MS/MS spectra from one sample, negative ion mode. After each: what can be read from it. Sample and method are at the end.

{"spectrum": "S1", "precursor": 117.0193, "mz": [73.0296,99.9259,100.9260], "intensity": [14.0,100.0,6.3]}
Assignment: The ion is C4H5O4-. The spectrum may be mixed. RT 7.4 min. Energy setting: 57.

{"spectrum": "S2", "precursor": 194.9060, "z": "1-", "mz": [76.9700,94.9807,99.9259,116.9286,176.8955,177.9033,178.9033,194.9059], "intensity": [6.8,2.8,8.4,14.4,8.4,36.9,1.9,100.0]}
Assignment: Likely inorganic or metal-containing ion. RT 7.5 min. Energy setting: 57.

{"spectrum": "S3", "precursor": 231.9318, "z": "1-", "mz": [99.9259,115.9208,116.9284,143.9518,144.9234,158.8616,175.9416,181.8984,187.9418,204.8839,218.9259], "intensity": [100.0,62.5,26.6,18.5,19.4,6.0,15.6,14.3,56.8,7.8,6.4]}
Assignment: Likely inorganic or metal-containing ion. RT 7.5 min. Energy setting: 57.

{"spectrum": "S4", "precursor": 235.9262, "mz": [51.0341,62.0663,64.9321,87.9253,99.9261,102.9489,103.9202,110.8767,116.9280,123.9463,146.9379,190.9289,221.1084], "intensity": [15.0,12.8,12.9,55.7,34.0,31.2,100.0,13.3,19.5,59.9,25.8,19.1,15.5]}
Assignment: Likely inorganic or metal-containing ion. RT 7.5 min. Energy setting: 57.

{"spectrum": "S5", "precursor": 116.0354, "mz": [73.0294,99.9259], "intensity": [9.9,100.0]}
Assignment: The ion is C4H6NO3-. Much of the strong signal is not assigned to this ion. The spectrum may be mixed. RT 7.5 min. Energy setting: 57.

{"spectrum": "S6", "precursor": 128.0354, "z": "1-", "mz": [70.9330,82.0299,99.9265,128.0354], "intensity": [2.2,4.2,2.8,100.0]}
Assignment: The ion is C5H6NO3-. RT 7.5 min. Energy setting: 57.

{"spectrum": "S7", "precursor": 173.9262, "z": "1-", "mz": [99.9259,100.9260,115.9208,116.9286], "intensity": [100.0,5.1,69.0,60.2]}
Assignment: Likely inorganic or metal-containing ion. RT 7.5 min. Energy setting: 57.

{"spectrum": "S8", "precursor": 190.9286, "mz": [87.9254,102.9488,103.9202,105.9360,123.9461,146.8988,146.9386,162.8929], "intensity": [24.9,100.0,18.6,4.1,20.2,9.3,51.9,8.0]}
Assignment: Likely inorganic or metal-containing ion. RT 7.5 min. Energy setting: 57.

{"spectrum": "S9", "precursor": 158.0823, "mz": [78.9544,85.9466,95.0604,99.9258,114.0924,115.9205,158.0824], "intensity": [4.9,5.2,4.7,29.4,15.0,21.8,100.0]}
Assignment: Likely inorganic or metal-containing ion. RT 7.5 min. Energy setting: 57.

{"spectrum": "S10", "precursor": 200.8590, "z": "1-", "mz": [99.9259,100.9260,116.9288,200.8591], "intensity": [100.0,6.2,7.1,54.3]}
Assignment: Likely inorganic or metal-containing ion. RT 7.5 min. Energy setting: 57.

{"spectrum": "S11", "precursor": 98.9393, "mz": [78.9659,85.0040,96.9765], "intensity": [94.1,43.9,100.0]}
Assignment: Likely inorganic or metal-containing ion. This scan alone may not settle the call. RT 7.5 min. Energy setting: 57.

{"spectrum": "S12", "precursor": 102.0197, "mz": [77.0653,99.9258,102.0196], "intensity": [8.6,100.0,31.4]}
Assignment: The ion is C3H4NO3-. This scan alone may not settle the call. The spectrum may be mixed. RT 7.5 min. Energy setting: 57.

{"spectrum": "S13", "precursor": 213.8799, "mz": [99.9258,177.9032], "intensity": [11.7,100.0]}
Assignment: Likely inorganic or metal-containing ion. RT 7.5 min. Energy setting: 57.

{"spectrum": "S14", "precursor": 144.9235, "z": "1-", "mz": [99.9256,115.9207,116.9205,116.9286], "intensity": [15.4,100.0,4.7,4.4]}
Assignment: Likely inorganic or metal-containing ion. RT 7.5 min. Energy setting: 57.

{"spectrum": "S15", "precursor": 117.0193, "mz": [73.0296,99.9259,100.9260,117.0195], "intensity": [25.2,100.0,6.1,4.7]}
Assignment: The ion is C4H5O4-. The spectrum may be mixed. RT 7.5 min. Energy setting: 57.

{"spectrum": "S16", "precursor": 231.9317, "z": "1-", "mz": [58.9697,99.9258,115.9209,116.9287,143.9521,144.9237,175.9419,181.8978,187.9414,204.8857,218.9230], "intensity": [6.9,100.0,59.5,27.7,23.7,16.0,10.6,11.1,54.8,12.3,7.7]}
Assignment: Likely inorganic or metal-containing ion. RT 7.5 min. Energy setting: 57.

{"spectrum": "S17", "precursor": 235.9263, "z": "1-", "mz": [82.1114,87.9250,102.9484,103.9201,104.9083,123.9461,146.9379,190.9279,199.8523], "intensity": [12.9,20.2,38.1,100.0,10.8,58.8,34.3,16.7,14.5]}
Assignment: Likely inorganic or metal-containing ion. RT 7.5 min. Energy setting: 57.

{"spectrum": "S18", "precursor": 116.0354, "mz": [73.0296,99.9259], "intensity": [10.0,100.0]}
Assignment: The ion is C4H6NO3-. Much of the strong signal is not assigned to this ion. The spectrum may be mixed. RT 7.5 min. Energy setting: 57.

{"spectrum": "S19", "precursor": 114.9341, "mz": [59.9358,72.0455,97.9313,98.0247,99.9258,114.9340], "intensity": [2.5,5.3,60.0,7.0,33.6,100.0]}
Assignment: No annotation. RT 7.6 min. Energy setting: 57.

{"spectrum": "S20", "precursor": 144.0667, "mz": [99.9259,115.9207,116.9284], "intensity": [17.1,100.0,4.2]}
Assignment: Best ion formula, uncertain: C6H10NO3-. Possibly formed in the source. Much of the strong signal is not assigned to this ion. RT 7.6 min. Energy setting: 57.

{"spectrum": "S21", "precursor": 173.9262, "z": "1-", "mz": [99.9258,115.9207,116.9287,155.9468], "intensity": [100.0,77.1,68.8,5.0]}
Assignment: Likely metal adduct ion. RT 7.6 min. Energy setting: 57.

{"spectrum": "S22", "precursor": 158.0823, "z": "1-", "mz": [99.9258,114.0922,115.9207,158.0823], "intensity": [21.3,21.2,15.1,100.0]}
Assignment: Ion C7H12NO3-, likely [M-H]- of C7H13NO3; structure open. RT 7.6 min. Energy setting: 57.

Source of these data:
Species named by the depositors: Eggerthella lenta
Acquired on: Thermo Q Exactive HF hybrid Orbitrap
Sample: time: 44; chromatography: HILIC; ACQUITY UPLC BEH Amide (150 x 2.1mm,1.7um); time point: TP3; material: Bacterial culture supernatant; strain: c
Project: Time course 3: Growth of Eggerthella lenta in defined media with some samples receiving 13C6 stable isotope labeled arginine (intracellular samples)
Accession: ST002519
